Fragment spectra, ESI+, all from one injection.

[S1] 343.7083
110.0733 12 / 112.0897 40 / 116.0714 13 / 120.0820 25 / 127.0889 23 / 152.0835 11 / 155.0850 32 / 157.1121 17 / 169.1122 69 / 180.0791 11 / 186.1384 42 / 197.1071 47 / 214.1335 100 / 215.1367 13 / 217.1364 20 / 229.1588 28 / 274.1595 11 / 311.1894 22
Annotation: Fragments with one fitting formula: 116.0714 C5H10NO2+. Elutes at 3.6 min.

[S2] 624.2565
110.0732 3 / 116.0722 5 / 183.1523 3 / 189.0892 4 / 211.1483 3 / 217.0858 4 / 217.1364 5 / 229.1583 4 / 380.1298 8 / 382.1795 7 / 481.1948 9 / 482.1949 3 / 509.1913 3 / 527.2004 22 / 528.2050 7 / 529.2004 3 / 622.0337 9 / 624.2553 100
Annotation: Fragments with one fitting formula: 116.0722 C5H10NO2+. Elutes at 4.0 min.

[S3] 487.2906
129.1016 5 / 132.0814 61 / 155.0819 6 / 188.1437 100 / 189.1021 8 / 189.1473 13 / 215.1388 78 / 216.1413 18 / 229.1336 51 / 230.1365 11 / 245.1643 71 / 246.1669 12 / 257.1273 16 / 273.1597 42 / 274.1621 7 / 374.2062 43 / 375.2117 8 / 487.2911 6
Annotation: Likely formula C26H38N4O5 ([M+H]+, ion C26H39N4O5+). (p = 0.76). Elutes at 4.2 min.
Peak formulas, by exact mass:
  m/z 487.2911 precursor
  m/z 374.2062 C20H28N3O4+
  m/z 273.1597 C16H21N2O2+
  m/z 245.1643 C15H21N2O+
  m/z 229.1336 C14H17N2O+
  m/z 215.1388 C10H19N2O3+
  m/z 189.1021 C11H13N2O+
  m/z 188.1437 C13H18N+
  m/z 155.0819 C7H11N2O2+
  m/z 132.0814 C9H10N+
  m/z 129.1016 C6H13N2O+

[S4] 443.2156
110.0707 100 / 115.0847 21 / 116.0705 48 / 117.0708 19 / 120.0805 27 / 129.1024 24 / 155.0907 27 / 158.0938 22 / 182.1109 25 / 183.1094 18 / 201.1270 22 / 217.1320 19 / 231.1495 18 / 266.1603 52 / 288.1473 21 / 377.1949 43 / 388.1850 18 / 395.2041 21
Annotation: Fragments with one fitting formula: 116.0705 C5H10NO2+. Elutes at 4.5 min.

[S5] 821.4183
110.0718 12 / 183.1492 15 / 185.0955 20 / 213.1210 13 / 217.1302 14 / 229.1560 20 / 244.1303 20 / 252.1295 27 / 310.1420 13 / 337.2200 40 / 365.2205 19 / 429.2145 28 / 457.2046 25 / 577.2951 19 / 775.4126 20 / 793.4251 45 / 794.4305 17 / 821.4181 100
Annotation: Ion formula probably C41H57N8O10+. A better scan would help confirm this. (p = 0.70). Elutes at 4.6 min.
Peak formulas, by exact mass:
  m/z 821.4181 precursor
  m/z 793.4251 C40H57N8O9+ loss of CO
  m/z 775.4126 C40H55N8O8+ loss of CH2O2
  m/z 252.1295 C7H18N5O5+
  m/z 229.1560 C11H21N2O3+
  m/z 217.1302 C8H17N4O3+
  m/z 185.0955 C13H13O+
  m/z 183.1492 C10H19N2O+
  m/z 110.0718 C5H8N3+

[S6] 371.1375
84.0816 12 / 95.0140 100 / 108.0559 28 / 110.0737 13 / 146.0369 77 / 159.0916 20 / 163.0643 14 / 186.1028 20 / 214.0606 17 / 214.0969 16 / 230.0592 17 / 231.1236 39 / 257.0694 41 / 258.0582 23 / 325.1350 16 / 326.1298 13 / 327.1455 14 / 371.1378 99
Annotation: Precursor loses CO2 to 327.1455, CH2O2 to 325.1350. Candidate ion formulas, none certain: C23H19N2O3+, score 0.64. The first would be C23H18N2O3 as [M+H]+. Under C23H19N2O3+: fragment formulas: 325.1350 C22H17N2O+, 257.0694 C17H9N2O+, 159.0916 C10H11N2+, 95.0140 C5H3O2+, 84.0816 C5H10N+. Elutes at 4.8 min.

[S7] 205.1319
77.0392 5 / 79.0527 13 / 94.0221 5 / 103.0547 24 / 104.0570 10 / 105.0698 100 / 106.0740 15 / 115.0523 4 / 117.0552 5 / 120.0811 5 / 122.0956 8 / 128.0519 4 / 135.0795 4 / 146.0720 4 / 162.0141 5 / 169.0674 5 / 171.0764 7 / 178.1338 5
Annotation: Ion formula probably C12H17N2O+. (p = 0.60). Elutes at 4.9 min.
Peak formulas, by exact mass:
  m/z 135.0795 C9H11O+ loss of C3H6N2
  m/z 122.0956 C8H12N+ loss of C4H5NO
  m/z 120.0811 C8H10N+ loss of C4H7NO
  m/z 105.0698 C8H9+
  m/z 103.0547 C8H7+
  m/z 79.0527 C6H7+
  m/z 77.0392 C6H5+

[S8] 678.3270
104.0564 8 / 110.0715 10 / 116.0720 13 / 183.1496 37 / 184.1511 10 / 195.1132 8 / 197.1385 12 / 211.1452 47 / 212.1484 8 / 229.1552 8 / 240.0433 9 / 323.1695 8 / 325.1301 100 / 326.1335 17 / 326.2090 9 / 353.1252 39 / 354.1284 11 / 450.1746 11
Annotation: Fragments with one fitting formula: 116.0720 C5H10NO2+. Elutes at 5.0 min.

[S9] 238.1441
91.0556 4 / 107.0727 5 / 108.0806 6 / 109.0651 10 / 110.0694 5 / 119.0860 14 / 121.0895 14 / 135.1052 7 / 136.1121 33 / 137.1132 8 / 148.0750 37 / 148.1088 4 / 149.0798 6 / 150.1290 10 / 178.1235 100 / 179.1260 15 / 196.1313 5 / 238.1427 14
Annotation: Likely formula C13H19NO3 ([M+H]+, ion C13H20NO3+). (p = 0.80). Elutes at 5.1 min.
Peak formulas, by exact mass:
  m/z 238.1427 precursor
  m/z 196.1313 C11H18NO2+ loss of C2H2O
  m/z 178.1235 C11H16NO+ loss of C2H4O2
  m/z 150.1290 C10H16N+ loss of C3H4O3
  m/z 148.0750 C9H10NO+ loss of C4H10O2
  m/z 136.1121 C9H14N+
  m/z 119.0860 C9H11+
  m/z 109.0651 C7H9O+
  m/z 108.0806 C7H10N+
  m/z 91.0556 C7H7+

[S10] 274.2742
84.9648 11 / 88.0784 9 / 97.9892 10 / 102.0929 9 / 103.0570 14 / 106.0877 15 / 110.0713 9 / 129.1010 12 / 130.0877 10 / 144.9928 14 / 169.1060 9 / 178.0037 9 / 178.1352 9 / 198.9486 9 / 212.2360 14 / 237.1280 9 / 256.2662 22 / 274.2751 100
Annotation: Ion formula probably C16H36NO2+. Elutes at 5.3 min.

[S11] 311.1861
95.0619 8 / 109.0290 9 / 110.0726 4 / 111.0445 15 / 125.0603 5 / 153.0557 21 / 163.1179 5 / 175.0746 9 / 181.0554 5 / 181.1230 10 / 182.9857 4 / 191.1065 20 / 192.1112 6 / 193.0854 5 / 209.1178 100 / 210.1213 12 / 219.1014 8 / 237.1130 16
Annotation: Likely formula C17H26O5 ([M+H]+, ion C17H27O5+). (p = 0.85). Elutes at 5.6 min.
Peak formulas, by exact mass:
  m/z 237.1130 C13H17O4+ loss of C4H10O
  m/z 209.1178 C12H17O3+
  m/z 193.0854 C11H13O3+
  m/z 191.1065 C12H15O2+
  m/z 181.1230 C11H17O2+
  m/z 153.0557 C8H9O3+
  m/z 125.0603 C7H9O2+
  m/z 111.0445 C6H7O2+
  m/z 109.0290 C6H5O2+

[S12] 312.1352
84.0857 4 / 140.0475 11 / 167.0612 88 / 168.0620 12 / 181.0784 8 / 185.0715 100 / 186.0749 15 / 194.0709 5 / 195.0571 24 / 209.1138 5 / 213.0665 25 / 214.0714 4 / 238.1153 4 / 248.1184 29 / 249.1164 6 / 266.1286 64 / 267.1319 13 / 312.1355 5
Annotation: [M+H]+ of C17H17N3O3; best candidate, uncertain: CC(C)C(NC(=O)c1cc2c(cn1)[nH]c1ccccc12)C(=O)O. (p = 0.56). Elutes at 5.7 min.
Structure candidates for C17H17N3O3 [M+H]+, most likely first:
  56% CC(C)C(NC(=O)c1cc2c(cn1)[nH]c1ccccc12)C(=O)O
  5% CC(C)C(NC(=O)c1nccc2c1[nH]c1ccccc12)C(=O)O (in silico)
  39% none of these
Peak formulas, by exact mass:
  m/z 312.1355 precursor
  m/z 266.1286 C16H16N3O+ loss of CH2O2
  m/z 248.1184 C16H14N3+ loss of CH2O2 + H2O
  m/z 213.0665 C12H9N2O2+ loss of C5H9NO
  m/z 195.0571 C12H7N2O+
  m/z 194.0709 C12H8N3+
  m/z 185.0715 C11H9N2O+
  m/z 167.0612 C11H7N2+

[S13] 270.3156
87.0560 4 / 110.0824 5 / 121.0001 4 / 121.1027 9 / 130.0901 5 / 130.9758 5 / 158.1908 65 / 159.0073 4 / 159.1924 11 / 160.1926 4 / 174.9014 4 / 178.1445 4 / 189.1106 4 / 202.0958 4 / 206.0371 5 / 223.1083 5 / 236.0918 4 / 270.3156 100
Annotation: Ion formula probably C18H40N+. Likely class: Organonitrogen compounds. (p = 0.84). Elutes at 6.2 min.
Peak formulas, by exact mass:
  m/z 270.3156 precursor
  m/z 158.1908 C10H24N+

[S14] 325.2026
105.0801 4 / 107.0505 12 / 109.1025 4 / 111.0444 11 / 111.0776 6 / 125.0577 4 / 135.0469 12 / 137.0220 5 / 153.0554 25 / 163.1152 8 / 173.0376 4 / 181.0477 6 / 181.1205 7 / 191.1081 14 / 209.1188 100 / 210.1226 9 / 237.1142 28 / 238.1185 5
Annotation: Likely formula C18H28O5 ([M+H]+, ion C18H29O5+). A better scan would help confirm this. (p = 0.88). Elutes at 6.4 min.
Peak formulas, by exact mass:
  m/z 237.1142 C13H17O4+ loss of C5H12O
  m/z 209.1188 C12H17O3+
  m/z 191.1081 C12H15O2+
  m/z 181.1205 C11H17O2+
  m/z 181.0477 C9H9O4+
  m/z 153.0554 C8H9O3+
  m/z 137.0220 C7H5O3+
  m/z 111.0444 C6H7O2+
  m/z 107.0505 C7H7O+

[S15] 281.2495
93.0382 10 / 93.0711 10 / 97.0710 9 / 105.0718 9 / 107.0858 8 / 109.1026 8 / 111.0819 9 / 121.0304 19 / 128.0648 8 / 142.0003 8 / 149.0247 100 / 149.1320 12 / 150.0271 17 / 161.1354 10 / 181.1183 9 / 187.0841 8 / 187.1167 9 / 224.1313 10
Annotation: Ion formula probably C18H33O2+. A better scan would help confirm this. Much of the strong signal is not assigned to this ion. Elutes at 7.5 min.

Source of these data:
Source given for the study: environmental samples
Acquired on: maXis
Preparation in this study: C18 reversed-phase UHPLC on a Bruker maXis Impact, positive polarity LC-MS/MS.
Setting: cave
Material: bacterial isolate
Title: Cave Bacteria Metabolic Profiling
Keywords: Cave Bacteria
Repository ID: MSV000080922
